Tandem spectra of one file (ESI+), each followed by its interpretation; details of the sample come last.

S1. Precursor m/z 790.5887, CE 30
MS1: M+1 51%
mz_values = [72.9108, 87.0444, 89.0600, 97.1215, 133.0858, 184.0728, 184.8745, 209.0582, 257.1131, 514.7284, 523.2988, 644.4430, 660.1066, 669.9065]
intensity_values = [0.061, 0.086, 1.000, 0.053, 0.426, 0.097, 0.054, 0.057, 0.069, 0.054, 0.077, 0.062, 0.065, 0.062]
Best ion formula, uncertain: C39H84NO14+. The call may need more than this one scan. tR 403 s.
Ranked candidates for C39H80O14 [M+NH4]+: CCCCCCCCCCCCCOCCOCCOCCOCCOCCOCCOCCOCCOCCOCCOCCOCCOCCO, p=0.12; other, p=0.88
Fragment ions: m/z 133.0858 C6H13O3+; m/z 89.0600 C4H9O2+; m/z 87.0444 C4H7O2+

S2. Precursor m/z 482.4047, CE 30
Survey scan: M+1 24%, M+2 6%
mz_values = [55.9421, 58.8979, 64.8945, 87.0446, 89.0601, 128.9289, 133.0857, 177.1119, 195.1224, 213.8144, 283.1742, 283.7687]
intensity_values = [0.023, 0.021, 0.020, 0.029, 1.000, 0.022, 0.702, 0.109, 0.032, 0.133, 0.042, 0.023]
C25H56NO7+; most likely C25H52O7 as [M+NH4]+. No structure assigned. Likely class: Organooxygen compounds. tR 398 s.
Ranked candidates for C25H52O7 [M+NH4]+: CCCCCCCCCCCCCOCCOCCOCCOCCOCCOCCO, p=0.27; CCCCCCCCCCCC(C)OCCOCCOCCOCCOCCOCCO (in silico), p=0.08; other, p=0.65

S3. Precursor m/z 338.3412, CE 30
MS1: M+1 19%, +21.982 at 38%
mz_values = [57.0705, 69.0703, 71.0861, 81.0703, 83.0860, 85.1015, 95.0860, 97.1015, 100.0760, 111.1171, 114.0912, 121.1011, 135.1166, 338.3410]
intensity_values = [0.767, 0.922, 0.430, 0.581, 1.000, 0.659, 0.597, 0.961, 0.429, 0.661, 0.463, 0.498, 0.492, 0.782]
Likely the lipid FA 22:1 amide (C22H43NO, [M+H]+). tR 407 s.
Fragment ions: m/z 338.3410 C22H44NO+ (precursor); m/z 135.1166 C10H15+; m/z 121.1011 C9H13+; m/z 114.0912 C6H12NO+; m/z 111.1171 C8H15+; m/z 100.0760 C5H10NO+; m/z 97.1015 C7H13+; m/z 95.0860 C7H11+; m/z 85.1015 C6H13+; m/z 83.0860 C6H11+; m/z 81.0703 C6H9+; m/z 71.0861 C5H11+; m/z 69.0703 C5H9+; m/z 57.0705 C4H9+

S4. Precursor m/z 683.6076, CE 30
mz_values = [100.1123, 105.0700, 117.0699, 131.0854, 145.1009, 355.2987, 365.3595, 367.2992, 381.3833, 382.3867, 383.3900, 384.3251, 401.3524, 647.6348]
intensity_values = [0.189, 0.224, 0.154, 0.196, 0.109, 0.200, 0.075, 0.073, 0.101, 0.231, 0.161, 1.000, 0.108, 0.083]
By mass alone: 145.1009 C11H13+, 131.0854 C10H11+, 117.0699 C9H9+, 105.0700 C8H9+, 100.1123 C6H14N+. The spectrum may be mixed. tR 405 s.

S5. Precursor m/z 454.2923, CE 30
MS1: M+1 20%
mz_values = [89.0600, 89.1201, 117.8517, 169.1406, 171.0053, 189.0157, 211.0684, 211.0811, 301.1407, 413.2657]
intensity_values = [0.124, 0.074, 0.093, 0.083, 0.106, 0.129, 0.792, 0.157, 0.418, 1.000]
Best ion formula, uncertain: C26H41NNaO4+. This ion alone may not settle the call. tR 402 s.
Fragment ions: m/z 413.2657 C24H38NaO4+ loss of C2H3N; m/z 301.1407 C16H22NaO4+; m/z 189.0157 C8H6NaO4+

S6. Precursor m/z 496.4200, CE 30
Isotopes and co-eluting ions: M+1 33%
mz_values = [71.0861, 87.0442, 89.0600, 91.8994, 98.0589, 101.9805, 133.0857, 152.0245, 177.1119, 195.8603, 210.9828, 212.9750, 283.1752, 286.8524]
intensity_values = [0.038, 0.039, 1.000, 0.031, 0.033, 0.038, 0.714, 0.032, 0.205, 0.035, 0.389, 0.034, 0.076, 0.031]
C26H58NO7+; most likely C26H54O7 as [M+NH4]+. No structure assigned. tR 399 s.
Ranked candidates for C26H54O7 [M+NH4]+: 3,6,9,12,15,18-Hexaoxadotriacontan-1-ol, CCCCCCCCCCCCCCOCCOCCOCCOCCOCCOCCO, p=0.30; CCCCCCCCCCCCC(C)OCCOCCOCCOCCOCCOCCO (in silico), p=0.07; other, p=0.63
Fragment ions: m/z 283.1752 C12H27O7+

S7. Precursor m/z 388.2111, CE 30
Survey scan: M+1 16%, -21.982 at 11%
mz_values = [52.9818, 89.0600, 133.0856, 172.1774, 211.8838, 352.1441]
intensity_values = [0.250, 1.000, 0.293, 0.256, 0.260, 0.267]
Best ion formula, uncertain: C22H30NO5+. tR 404 s.
Ranked candidates for C22H29NO5 [M+H]+: Trimebutine, CCC(COC(=O)c1cc(OC)c(OC)c(OC)c1)(c1ccccc1)N(C)C, p=0.13; other, p=0.87

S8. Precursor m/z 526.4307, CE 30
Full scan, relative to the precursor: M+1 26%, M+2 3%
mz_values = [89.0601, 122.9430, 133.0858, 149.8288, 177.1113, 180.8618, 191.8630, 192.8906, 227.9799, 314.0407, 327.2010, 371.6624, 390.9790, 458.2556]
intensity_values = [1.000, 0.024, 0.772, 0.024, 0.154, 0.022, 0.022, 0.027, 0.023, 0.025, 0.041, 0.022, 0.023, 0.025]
Best ion formula, uncertain: C27H60NO8+. The call may need more than this one scan. tR 398 s.
Ranked candidates for C27H56O8 [M+NH4]+: CCCCCCCCCCCCCOCCOCCOCCOCCOCCOCCOCCO, p=0.11; CC(C)CCCCCCCCCCOCCOCCOCCOCCOCCOCCOCCO, p=0.09; other, p=0.80
Fragment ions: m/z 327.2010 C14H31O8+

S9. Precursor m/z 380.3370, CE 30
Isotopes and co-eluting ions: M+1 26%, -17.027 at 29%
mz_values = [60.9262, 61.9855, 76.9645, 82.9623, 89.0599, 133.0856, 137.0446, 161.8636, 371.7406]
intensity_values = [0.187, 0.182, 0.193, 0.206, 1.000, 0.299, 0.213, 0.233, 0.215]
Tentatively 3,6,9,12-Tetraoxatetracosan-1-ol, CCCCCCCCCCCCOCCOCCOCCOCCO or a related isomer (C20H42O5, [M+NH4]+). This scan alone may not settle the call. tR 405 s.
Ranked candidates for C20H42O5 [M+NH4]+: 3,6,9,12-Tetraoxatetracosan-1-ol, CCCCCCCCCCCCOCCOCCOCCOCCO, p=0.50; other, p=0.50
Fragment ions: m/z 137.0446 C4H9O5+

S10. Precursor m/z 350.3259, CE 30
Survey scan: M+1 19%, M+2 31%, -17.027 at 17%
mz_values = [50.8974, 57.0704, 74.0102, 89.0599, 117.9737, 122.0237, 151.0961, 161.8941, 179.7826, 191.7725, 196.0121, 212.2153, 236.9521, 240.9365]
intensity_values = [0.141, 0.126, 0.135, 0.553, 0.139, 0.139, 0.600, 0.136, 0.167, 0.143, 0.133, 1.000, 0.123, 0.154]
Best ion formula, uncertain: C19H44NO4+. This scan alone may not settle the call. Much of the strong signal is not assigned to this ion. tR 404 s.

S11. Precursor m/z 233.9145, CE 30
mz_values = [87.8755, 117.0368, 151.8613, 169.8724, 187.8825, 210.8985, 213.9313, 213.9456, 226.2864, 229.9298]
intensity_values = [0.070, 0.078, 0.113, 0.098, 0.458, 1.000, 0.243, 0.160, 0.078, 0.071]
Likely inorganic or metal-containing ion. tR 394 s.

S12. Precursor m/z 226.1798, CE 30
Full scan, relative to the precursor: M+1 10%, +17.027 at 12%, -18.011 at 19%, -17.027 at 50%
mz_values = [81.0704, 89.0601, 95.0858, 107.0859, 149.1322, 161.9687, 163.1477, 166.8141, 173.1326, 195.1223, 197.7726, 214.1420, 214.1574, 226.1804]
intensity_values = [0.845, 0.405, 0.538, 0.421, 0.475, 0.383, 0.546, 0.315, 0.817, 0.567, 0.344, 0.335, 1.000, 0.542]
Best ion formula, uncertain: C13H24NO2+. This ion alone may not settle the call. tR 403 s.
Fragment ions: m/z 226.1804 C13H24NO2+ (precursor); m/z 173.1326 C13H17+ loss of 2 H2O + NH3; m/z 163.1477 C12H19+ loss of CH5NO2; m/z 149.1322 C11H17+ loss of C2H7NO2; m/z 107.0859 C8H11+; m/z 95.0858 C7H11+; m/z 81.0704 C6H9+

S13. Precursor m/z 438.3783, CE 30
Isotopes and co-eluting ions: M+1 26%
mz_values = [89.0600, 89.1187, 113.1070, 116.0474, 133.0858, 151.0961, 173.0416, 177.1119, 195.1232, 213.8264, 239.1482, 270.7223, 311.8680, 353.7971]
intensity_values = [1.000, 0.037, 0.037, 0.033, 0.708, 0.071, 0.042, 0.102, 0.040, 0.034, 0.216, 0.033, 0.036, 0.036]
C23H52NO6+; most likely C23H48O6 as [M+NH4]+. No structure assigned. Likely class: Organooxygen compounds. tR 399 s.
Ranked candidates for C23H48O6 [M+NH4]+: 2-[2-[2-[2-(2-tridecoxyethoxy)ethoxy]ethoxy]ethoxy]ethanol, CCCCCCCCCCCCCOCCOCCOCCOCCOCCO, p=0.13; CCCCCCCCCCCC(C)OCCOCCOCCOCCOCCO (in silico), p=0.08; CCCCCCCC(CCCCC)OCCOCCOCCOCCOCCO, p=0.03; other, p=0.76
Fragment ions: m/z 239.1482 C10H23O6+; m/z 195.1232 C8H19O5+; m/z 151.0961 C6H15O4+

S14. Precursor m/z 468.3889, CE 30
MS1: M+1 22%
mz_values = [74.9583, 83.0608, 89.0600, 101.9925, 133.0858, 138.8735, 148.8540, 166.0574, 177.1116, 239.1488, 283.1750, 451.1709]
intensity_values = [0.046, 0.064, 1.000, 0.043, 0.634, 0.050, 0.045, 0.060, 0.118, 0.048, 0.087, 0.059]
C24H54NO7+; most likely C24H50O7 as [M+NH4]+. No structure assigned. Likely class: Organooxygen compounds. tR 393 s.
Ranked candidates for C24H50O7 [M+NH4]+: Hexaethylene glycol monododecyl ether, CCCCCCCCCCCCOCCOCCOCCOCCOCCOCCO, p=0.09; CCCCCCCCCCC(C)OCCOCCOCCOCCOCCOCCO (in silico), p=0.05; CCCCCCCC(CCCC)OCCOCCOCCOCCOCCOCCO, p=0.04; other, p=0.82
Fragment ions: m/z 283.1750 C12H27O7+; m/z 239.1488 C10H23O6+

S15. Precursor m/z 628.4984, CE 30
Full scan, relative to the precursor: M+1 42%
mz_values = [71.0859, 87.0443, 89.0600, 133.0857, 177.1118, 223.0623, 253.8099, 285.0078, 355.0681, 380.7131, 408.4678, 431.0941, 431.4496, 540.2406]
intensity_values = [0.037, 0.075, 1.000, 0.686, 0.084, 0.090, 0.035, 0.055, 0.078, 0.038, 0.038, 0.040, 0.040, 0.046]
Tentatively CCCCCCCCCCCCCCOCCOCCOCCOCCOCCOCCOCCOCCOCCO or a related isomer (C32H66O10, [M+NH4]+). Likely class: Organooxygen compounds. tR 400 s.
Ranked candidates for C32H66O10 [M+NH4]+: CCCCCCCCCCCCCCOCCOCCOCCOCCOCCOCCOCCOCCOCCO, p=0.37; other, p=0.63
Fragment ions: m/z 177.1118 C8H17O4+; m/z 133.0857 C6H13O3+; m/z 89.0600 C4H9O2+; m/z 87.0443 C4H7O2+

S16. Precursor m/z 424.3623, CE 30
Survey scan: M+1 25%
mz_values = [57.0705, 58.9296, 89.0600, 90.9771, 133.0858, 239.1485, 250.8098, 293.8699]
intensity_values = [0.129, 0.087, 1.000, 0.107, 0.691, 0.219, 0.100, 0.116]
Tentatively Laureth-5, CCCCCCCCCCCCOCCOCCOCCOCCOCCO or a related isomer (C22H46O6, [M+NH4]+). Likely class: Organooxygen compounds. tR 400 s.
Ranked candidates for C22H46O6 [M+NH4]+: Laureth-5, CCCCCCCCCCCCOCCOCCOCCOCCOCCO, p=0.54; CCCCCCCCCCC(C)OCCOCCOCCOCCOCCO, p=0.18; CCCCCCCCCC(CC)OCCOCCOCCOCCOCCO, p=0.04; other, p=0.24
Fragment ions: m/z 239.1485 C10H23O6+; m/z 57.0705 C4H9+

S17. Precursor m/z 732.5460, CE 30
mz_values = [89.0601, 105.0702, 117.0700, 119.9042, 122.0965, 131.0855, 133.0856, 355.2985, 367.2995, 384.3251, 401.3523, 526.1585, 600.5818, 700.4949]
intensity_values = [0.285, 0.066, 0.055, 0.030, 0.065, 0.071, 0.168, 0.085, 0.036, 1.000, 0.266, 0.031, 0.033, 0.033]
Best ion formula, uncertain: C36H78NO13+. The call may need more than this one scan. The spectrum may be mixed. tR 404 s.

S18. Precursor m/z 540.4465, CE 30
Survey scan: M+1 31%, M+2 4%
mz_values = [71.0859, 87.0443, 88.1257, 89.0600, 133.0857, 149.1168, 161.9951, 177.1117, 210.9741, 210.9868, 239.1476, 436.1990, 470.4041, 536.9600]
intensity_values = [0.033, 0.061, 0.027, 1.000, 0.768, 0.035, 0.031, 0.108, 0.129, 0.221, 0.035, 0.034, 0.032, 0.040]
Tentatively CCCCCCCCCCCCCCOCCOCCOCCOCCOCCOCCOCCO or a related isomer (C28H58O8, [M+NH4]+). Likely class: Organooxygen compounds. tR 409 s.
Ranked candidates for C28H58O8 [M+NH4]+: CCCCCCCCCCCCCCOCCOCCOCCOCCOCCOCCOCCO, p=0.34; other, p=0.66
Fragment ions: m/z 87.0443 C4H7O2+

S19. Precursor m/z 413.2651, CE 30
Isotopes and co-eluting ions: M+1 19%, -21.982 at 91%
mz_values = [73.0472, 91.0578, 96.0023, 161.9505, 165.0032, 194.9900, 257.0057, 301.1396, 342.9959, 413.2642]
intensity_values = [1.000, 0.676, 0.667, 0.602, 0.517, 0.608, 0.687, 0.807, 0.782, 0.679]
Best ion formula, uncertain: C24H38NaO4+. This scan alone may not settle the call. Much of the strong signal is not assigned to this ion. tR 395 s.

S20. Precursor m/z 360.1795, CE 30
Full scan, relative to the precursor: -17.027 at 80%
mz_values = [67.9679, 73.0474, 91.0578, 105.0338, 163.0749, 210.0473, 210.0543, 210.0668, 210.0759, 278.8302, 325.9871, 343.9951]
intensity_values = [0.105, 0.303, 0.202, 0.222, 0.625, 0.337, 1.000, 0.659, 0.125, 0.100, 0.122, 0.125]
Best ion formula, uncertain: C20H26NO5+. This scan alone may not settle the call. tR 397 s.

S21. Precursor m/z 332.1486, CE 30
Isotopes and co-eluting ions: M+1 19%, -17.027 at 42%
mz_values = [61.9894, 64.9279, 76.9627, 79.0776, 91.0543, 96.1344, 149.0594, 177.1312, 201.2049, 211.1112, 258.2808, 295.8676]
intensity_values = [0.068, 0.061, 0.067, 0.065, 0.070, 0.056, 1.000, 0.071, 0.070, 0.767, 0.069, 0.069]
Best ion formula, uncertain: C18H22NO5+. tR 400 s.
Fragment ions: m/z 211.1112 C15H15O+; m/z 149.0594 C9H9O2+; m/z 91.0543 C7H7+

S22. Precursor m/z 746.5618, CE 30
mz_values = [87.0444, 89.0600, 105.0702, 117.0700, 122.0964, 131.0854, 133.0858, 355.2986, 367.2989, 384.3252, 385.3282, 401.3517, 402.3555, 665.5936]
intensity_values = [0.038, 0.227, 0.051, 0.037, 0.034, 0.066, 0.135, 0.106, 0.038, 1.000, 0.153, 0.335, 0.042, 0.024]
Best ion formula, uncertain: C37H80NO13+. The call may need more than this one scan. The spectrum may be mixed. tR 402 s.

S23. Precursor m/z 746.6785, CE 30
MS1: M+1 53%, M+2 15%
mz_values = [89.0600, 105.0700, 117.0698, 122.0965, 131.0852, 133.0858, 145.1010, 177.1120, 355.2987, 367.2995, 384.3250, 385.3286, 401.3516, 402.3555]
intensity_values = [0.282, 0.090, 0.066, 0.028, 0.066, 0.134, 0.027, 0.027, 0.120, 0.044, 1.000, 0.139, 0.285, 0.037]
By mass alone: 133.0858 C6H13O3+, 131.0852 C10H11+, 117.0698 C9H9+, 105.0700 C8H9+, 89.0600 C4H9O2+. Commonly read as 89.0600 (polyethylene glycol unit), though other structures fit. tR 401 s.

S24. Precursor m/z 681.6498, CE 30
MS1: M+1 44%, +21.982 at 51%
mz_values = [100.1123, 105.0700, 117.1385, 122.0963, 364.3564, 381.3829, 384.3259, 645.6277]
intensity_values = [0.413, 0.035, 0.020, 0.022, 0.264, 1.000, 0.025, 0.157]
Composition C42H85N2O4+; not identified further. tR 406 s.

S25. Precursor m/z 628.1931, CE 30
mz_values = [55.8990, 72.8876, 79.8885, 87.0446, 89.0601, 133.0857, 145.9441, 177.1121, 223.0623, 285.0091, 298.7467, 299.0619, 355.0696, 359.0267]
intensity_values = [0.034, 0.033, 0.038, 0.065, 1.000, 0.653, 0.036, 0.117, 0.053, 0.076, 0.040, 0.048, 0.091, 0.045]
By mass alone: 133.0857 C6H13O3+, 89.0601 C4H9O2+, 87.0446 C4H7O2+. Commonly read as 133.0857 (polyethylene glycol unit), 89.0601 (polyethylene glycol unit), though other structures fit. The spectrum may be mixed. tR 402 s.

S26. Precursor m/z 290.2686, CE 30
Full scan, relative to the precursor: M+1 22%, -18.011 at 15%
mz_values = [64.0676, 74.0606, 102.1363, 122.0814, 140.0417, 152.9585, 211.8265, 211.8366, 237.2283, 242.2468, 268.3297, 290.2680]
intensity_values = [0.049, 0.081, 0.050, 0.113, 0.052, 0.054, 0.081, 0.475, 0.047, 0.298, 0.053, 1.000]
Best ion formula, uncertain: C16H36NO3+. The call may need more than this one scan. tR 404 s.

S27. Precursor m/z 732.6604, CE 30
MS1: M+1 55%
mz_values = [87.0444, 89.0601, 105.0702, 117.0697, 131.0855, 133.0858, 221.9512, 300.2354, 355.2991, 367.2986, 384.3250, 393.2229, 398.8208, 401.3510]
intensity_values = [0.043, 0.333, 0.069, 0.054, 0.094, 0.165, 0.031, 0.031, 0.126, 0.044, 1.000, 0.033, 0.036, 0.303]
By mass alone: 133.0858 C6H13O3+, 131.0855 C10H11+, 117.0697 C9H9+, 105.0702 C8H9+, 89.0601 C4H9O2+. Commonly read as 133.0858 (polyethylene glycol unit), 89.0601 (polyethylene glycol unit), though other structures fit. tR 401 s.

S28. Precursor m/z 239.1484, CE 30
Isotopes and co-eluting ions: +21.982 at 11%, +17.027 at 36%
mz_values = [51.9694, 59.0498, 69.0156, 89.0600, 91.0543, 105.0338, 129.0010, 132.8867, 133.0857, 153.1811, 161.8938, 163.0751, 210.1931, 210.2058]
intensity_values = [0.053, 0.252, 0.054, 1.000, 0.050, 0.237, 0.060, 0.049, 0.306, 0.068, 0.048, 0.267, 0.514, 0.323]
C10H23O6+; most likely C10H22O6 as [M+H]+. No structure assigned. Likely class: Organooxygen compounds. tR 398 s.
Ranked candidates for C10H22O6 [M+H]+: pentaethylene glycol, OCCOCCOCCOCCOCCO, p=0.12; other, p=0.88
Fragment ions: m/z 133.0857 C6H13O3+; m/z 105.0338 C7H5O+; m/z 91.0543 C7H7+; m/z 89.0600 C4H9O2+; m/z 59.0498 C3H7O+

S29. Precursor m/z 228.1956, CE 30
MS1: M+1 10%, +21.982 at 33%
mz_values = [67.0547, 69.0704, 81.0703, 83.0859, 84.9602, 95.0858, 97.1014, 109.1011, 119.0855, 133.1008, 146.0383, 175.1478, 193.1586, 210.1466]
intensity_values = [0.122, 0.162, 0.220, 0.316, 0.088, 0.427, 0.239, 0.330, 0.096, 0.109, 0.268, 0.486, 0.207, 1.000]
Composition C13H26NO2+; not identified further. tR 404 s.
Ranked candidates: decyl prop-2-ynoate, C#CC(=O)OCCCCCCCCCC as [M+NH4]+, p=0.04; 1-(heptan-2-ylamino)cyclopentane-1-carboxylic acid, CCCCCC(C)NC1(C(=O)O)CCCC1 as [M+H]+, p=0.04; 13-aminotridec-8-enoic acid, NCCCCC=CCCCCCCC(=O)O as [M+H]+, p=0.03; other, p=0.89
Fragment ions: m/z 193.1586 C13H21O+ loss of H2O + NH3; m/z 175.1478 C13H19+ loss of 2 H2O + NH3; m/z 133.1008 C10H13+ loss of C3H13NO2; m/z 119.0855 C9H11+; m/z 109.1011 C8H13+; m/z 97.1014 C7H13+; m/z 95.0858 C7H11+; m/z 83.0859 C6H11+; m/z 81.0703 C6H9+; m/z 69.0704 C5H9+; m/z 67.0547 C5H7+

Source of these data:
Acquired on: Thermo Q Exactive HF-X Orbitrap
Study design: Lipidomics of plasma lipoprotein fractions separated by size exclusion chromatography from transgenic mice carrying human PNPLA3 I148M or wild-type PNPLA3. The aim is to compare triglyceride abundance across VLDL fractions to assess VLDL secretion differences.
Run type: pooled QC
Method: reversed phase C30, polarity switching
This injection: sample source: Plasma VLDL Fraction; chromatography: Reversed phase; Thermo Accucore C30 (150 x 2.1 mm, 2.6 µm); material: Blood (plasma)
Title: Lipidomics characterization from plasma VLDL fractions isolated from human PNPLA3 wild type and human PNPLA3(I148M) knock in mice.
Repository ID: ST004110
